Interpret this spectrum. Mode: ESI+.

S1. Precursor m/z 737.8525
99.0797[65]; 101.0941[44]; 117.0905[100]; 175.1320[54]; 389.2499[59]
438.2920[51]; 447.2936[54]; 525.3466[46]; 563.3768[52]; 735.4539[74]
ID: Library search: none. Formula: undetermined. By mass alone: 117.0905 C6H13O2+, 99.0797 C6H11O+. Observed at 8.7 min.

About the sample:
Source: Homo sapiens
Instrument: maXis
Study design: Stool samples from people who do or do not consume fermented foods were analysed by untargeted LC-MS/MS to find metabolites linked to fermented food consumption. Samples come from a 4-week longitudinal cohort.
Sample: material: feces
Project: Danone fermentation study
